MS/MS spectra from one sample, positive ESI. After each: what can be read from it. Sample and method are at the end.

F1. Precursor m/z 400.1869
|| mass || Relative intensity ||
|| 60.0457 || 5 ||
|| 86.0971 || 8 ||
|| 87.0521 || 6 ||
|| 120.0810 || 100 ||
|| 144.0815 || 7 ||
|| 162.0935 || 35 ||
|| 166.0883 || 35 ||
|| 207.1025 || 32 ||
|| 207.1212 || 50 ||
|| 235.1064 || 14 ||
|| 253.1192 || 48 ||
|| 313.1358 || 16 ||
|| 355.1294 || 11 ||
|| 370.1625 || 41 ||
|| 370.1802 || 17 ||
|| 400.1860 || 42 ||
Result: C21H26N3O5+; most likely C21H25N3O5 as [M+H]+. No structure assigned. tR 13.1 min.
Annotated peaks: 86.0971 C5H12N+; 120.0810 C8H10N+; 144.0815 C10H10N+; 207.1025 C12H15O3+; 253.1192 C12H17N2O4+; 355.1294 C19H19N2O5+ loss of C2H7N; 400.1860 C21H26N3O5+ (precursor)
Ranked candidates for C21H25N3O5 [M+H]+: Phe-Ser-Phe, NC(Cc1ccccc1)C(=O)NC(CO)C(=O)NC(Cc1ccccc1)C(=O)O 0.43; Ser-Phe-Phe, NC(CO)C(=O)NC(Cc1ccccc1)C(=O)NC(Cc1ccccc1)C(=O)O 0.10; Phe-Phe-Ser, NC(Cc1ccccc1)C(=O)NC(Cc1ccccc1)C(=O)NC(CO)C(=O)O 0.04; NC(Cc1ccccc1)C(=O)OCC(N)C(=O)OC(=O)C(N)Cc1ccccc1 0.03; other 0.40

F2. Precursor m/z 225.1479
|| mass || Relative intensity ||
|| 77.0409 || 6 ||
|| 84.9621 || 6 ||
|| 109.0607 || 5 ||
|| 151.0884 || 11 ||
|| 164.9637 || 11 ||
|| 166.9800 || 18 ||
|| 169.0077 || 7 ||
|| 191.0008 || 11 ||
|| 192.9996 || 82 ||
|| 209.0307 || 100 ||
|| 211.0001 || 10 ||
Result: Best ion formula, uncertain: C13H21O3+. This ion alone may not settle the call. Some main peaks are unassigned, so the spectrum may be mixed. tR 12.8 min.

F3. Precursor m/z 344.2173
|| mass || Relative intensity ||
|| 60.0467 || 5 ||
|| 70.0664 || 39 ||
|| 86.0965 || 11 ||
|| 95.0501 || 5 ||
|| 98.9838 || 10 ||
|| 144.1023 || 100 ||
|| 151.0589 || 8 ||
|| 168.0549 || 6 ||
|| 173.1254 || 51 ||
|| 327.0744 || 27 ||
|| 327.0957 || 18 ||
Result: Best ion formula, uncertain: C16H30N3O5+. A better scan would help confirm this. tR 12.8 min.

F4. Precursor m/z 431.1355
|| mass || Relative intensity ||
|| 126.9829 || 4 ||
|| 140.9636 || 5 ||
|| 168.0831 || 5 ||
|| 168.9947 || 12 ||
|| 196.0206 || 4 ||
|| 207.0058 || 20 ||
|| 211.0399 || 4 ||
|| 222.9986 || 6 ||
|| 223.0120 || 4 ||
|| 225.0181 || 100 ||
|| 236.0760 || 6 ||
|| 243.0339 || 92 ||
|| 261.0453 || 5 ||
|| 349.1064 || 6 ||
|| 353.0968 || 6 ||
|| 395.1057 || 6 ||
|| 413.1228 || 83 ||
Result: Reads as iron adduct ion (FeC18H31O8+). tR 13.1 min.

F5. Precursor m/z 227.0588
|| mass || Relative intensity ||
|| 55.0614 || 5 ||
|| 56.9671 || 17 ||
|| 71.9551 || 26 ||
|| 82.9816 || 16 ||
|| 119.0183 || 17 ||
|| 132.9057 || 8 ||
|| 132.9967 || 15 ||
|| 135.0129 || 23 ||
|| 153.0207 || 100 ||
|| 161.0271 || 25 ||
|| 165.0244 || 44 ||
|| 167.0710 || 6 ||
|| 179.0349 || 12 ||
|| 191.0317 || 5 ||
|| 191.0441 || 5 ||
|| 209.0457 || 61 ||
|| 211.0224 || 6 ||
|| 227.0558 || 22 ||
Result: Reads as calcium adduct ion (CaC9H15O4+). tR 13.1 min.

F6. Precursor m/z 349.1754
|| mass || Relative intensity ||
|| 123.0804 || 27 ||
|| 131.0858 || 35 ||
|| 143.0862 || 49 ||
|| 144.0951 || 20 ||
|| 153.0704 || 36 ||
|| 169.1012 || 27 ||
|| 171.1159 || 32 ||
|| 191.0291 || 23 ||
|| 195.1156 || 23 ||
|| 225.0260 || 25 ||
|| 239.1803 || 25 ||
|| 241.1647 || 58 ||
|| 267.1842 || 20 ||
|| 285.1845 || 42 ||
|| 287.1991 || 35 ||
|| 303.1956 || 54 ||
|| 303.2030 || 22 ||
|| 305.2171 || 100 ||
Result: Low-mass fragments fit 169.1012 C13H13+, 143.0862 C11H11+, 131.0858 C10H11+. Formula: undetermined. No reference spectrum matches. tR 13.1 min.

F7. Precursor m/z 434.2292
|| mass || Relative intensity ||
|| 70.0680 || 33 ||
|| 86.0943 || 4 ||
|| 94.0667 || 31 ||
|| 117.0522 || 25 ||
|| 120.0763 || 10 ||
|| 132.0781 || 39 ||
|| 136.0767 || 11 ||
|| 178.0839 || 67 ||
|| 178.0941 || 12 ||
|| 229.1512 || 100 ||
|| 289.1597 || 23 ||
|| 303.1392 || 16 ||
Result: Best ion formula, uncertain: C22H32N3O6+. A better scan would help confirm this. tR 12.9 min.

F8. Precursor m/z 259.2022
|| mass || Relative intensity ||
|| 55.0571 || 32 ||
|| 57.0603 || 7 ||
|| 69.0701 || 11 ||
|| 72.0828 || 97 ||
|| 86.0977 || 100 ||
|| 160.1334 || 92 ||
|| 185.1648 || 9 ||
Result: Composition C13H27N2O3+; not identified further. May be an in-source fragment. tR 13.3 min.

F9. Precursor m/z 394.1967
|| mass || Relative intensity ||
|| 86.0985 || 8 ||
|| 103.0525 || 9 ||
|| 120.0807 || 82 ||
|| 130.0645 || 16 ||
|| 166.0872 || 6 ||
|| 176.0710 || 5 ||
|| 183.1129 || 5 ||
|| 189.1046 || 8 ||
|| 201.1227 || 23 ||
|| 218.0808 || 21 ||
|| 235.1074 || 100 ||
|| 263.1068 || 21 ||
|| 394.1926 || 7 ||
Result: [M+H]+ of C19H27N3O6; a weak lead is Leu-Phe-Asp, CC(C)CC(N)C(=O)NC(Cc1ccccc1)C(=O)NC(CC(=O)O)C(=O)O or something close to it. tR 12.8 min.
Annotated peaks: 120.0807 C8H10N+; 130.0645 C9H8N+; 166.0872 C9H12NO2+; 176.0710 C10H10NO2+; 183.1129 C9H15N2O2+; 201.1227 C9H17N2O3+; 218.0808 C12H12NO3+; 235.1074 C12H15N2O3+; 263.1068 C18H15O2+

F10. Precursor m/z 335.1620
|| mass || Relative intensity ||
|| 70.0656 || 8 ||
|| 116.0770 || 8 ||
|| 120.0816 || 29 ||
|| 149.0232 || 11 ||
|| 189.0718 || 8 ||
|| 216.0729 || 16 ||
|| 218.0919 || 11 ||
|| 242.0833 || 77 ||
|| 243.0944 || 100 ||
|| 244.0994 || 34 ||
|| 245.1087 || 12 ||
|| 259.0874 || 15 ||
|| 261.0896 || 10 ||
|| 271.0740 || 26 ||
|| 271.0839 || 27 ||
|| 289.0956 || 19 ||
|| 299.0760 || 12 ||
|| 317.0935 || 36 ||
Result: Low-mass fragments fit 120.0816 C8H10N+, 70.0656 C4H8N+. Often a marker: 120.0816 (phenylalanine immonium); isomers are possible. Formula: undetermined. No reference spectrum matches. tR 13.0 min.

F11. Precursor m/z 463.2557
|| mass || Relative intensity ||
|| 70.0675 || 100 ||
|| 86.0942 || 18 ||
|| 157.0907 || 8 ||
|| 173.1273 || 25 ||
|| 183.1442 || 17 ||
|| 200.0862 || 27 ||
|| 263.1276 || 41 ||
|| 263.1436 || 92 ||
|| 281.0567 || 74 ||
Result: Composition C23H35N4O6+; not identified further. A better scan would help confirm this. tR 12.9 min.

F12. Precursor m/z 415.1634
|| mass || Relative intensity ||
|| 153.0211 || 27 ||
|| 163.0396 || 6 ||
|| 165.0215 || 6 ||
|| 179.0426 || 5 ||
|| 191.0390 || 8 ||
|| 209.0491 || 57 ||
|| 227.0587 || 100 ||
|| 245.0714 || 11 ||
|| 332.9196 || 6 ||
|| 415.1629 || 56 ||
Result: Likely metal adduct ion. tR 13.1 min.

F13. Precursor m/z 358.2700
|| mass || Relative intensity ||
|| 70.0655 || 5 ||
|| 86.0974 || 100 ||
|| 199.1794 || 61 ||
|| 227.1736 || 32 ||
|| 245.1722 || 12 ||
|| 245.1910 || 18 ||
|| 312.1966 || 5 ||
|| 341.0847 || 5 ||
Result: C18H36N3O4+; most likely C18H35N3O4 as [M+H]+. No structure assigned. A better scan would help confirm this. tR 12.9 min.
Annotated peaks: 70.0655 C4H8N+; 86.0974 C5H12N+; 245.1910 C17H25O+
Ranked candidates for C18H35N3O4 [M+H]+: Leu-leu-leu, CC(C)CC(N)C(=O)NC(CC(C)C)C(=O)NC(CC(C)C)C(=O)O 0.15; other 0.85

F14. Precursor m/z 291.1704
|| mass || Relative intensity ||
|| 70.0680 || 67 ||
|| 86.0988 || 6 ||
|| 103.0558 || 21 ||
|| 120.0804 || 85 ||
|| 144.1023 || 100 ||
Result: Low-mass fragments fit 144.1023 C7H14NO2+, 120.0804 C8H10N+. Often a marker: 120.0804 (phenylalanine immonium); isomers are possible. Formula: undetermined. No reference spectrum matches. tR 13.3 min.

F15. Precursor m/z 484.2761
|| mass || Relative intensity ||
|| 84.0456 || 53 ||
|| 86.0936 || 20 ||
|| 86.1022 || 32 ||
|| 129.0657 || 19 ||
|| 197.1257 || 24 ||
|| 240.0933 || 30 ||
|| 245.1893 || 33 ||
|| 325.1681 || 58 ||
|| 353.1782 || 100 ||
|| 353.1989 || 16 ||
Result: Best ion formula, uncertain: C22H38N5O7+. tR 13.0 min.

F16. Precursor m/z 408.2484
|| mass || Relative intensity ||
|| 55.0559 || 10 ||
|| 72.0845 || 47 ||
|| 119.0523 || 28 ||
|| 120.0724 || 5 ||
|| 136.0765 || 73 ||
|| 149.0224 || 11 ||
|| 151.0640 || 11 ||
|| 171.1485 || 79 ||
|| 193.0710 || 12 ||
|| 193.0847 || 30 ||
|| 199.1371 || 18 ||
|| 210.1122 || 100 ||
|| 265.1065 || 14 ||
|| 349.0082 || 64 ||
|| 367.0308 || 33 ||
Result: Best ion formula, uncertain: C21H34N3O5+. tR 13.1 min.
Annotated peaks: 136.0765 C8H10NO+; 151.0640 C8H9NO2+•; 171.1485 C9H19N2O+; 193.0847 C9H11N3O2+•; 210.1122 C11H16NO3+; 265.1065 C14H17O5+
Ranked candidates for C21H33N3O5 [M+H]+: CCOC(=O)C(Cc1ccc(O)cc1)NC(=O)C(NC(=O)C(N)C(C)C)C(C)C (in silico) 0.10; Tyr-Leu-Leu, CC(C)CC(NC(=O)C(CC(C)C)NC(=O)C(N)Cc1ccc(O)cc1)C(=O)O 0.04; Tyr-Leu-Ile, CCC(C)C(NC(=O)C(CC(C)C)NC(=O)C(N)Cc1ccc(O)cc1)C(=O)O 0.03; other 0.83

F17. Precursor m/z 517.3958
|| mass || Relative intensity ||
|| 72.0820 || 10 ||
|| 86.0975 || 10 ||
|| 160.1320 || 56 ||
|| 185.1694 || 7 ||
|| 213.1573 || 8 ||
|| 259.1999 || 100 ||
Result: Best ion formula, uncertain: C26H53N4O6+. This ion alone may not settle the call. tR 13.3 min.

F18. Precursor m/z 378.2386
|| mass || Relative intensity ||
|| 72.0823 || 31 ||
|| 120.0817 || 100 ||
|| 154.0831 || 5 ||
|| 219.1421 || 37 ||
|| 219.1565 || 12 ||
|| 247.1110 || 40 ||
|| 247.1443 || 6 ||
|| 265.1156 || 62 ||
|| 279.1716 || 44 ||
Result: [M+H]+ of C20H31N3O4; a weak lead is Val-Phe-Ile, CCC(C)C(NC(=O)C(Cc1ccccc1)NC(=O)C(N)C(C)C)C(=O)O or something close to it. tR 13.0 min.

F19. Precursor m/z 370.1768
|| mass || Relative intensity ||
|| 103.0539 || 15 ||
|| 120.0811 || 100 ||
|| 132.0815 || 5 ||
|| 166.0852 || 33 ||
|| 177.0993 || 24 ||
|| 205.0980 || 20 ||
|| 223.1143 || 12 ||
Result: [M+H]+ of C20H23N3O4; probably Phe-Gly-Phe, NC(Cc1ccccc1)C(=O)NCC(=O)NC(Cc1ccccc1)C(=O)O or a near isomer. tR 13.0 min.
Annotated peaks: 103.0539 C8H7+; 120.0811 C8H10N+; 132.0815 C9H10N+; 205.0980 C11H13N2O2+
Ranked candidates for C20H23N3O4 [M+H]+: Phe-Gly-Phe, NC(Cc1ccccc1)C(=O)NCC(=O)NC(Cc1ccccc1)C(=O)O 0.77; other 0.23

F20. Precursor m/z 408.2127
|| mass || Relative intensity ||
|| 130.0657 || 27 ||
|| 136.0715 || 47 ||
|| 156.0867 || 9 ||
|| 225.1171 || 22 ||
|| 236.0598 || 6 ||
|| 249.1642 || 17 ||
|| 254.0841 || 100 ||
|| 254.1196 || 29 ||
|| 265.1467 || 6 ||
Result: Best ion formula, uncertain: C20H30N3O6+. A better scan would help confirm this. Some main peaks are unassigned, so the spectrum may be mixed. tR 12.9 min.

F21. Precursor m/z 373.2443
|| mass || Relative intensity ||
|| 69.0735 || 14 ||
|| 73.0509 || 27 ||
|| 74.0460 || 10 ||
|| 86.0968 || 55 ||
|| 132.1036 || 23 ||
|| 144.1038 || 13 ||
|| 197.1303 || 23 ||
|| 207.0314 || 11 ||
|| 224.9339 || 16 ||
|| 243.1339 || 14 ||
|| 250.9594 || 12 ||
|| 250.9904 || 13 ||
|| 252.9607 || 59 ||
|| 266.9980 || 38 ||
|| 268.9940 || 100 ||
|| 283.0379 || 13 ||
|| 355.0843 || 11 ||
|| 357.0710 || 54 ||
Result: Composition C17H33N4O5+; not identified further. This ion alone may not settle the call. Some main peaks are unassigned, so the spectrum may be mixed. tR 13.0 min.

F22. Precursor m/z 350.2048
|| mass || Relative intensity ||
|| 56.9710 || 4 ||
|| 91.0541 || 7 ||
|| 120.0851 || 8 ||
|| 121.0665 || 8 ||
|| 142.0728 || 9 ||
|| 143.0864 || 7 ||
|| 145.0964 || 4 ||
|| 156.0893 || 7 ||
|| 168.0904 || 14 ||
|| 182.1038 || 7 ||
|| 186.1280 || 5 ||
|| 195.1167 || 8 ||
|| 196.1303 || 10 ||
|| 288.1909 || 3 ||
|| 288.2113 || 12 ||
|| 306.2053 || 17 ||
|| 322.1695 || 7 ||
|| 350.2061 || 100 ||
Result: Low-mass fragments fit 143.0864 C11H11+, 91.0541 C7H7+. Often a marker: 91.0541 (benzyl or tropylium); isomers are possible. Formula: undetermined. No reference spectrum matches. tR 13.0 min.

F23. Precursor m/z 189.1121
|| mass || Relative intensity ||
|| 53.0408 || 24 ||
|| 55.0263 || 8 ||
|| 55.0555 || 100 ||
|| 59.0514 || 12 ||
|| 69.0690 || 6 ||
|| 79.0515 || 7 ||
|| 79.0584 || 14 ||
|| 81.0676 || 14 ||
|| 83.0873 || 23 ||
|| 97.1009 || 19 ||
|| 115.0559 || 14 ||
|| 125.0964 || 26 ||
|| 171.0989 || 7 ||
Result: Composition C9H17O4+; not identified further. This ion alone may not settle the call. tR 13.1 min.

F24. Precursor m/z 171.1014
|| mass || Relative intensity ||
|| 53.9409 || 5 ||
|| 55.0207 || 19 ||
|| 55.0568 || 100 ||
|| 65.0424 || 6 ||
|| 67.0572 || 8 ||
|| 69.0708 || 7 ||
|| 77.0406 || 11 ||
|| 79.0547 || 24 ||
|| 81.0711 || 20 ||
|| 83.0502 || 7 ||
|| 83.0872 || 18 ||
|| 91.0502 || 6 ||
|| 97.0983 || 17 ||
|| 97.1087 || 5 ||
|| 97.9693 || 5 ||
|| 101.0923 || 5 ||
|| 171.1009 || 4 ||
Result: Composition C9H15O3+; not identified further. A better scan would help confirm this. Some main peaks are unassigned, so the spectrum may be mixed. tR 13.1 min.

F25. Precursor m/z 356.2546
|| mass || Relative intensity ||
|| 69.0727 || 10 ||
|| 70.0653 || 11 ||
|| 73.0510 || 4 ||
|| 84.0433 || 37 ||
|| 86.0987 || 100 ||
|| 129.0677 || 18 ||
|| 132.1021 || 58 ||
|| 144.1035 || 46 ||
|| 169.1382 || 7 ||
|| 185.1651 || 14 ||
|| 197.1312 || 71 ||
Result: Best ion formula, uncertain: C18H34N3O4+. A better scan would help confirm this. tR 13.0 min.

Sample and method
Source given for the study: vinegar
Acquired on: Agilent 5977B,  TripleTOF5600
Run details: material: commercial vinegar
Study: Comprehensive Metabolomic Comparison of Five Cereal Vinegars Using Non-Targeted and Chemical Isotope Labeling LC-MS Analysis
Tags: GC-MS, LC-MS
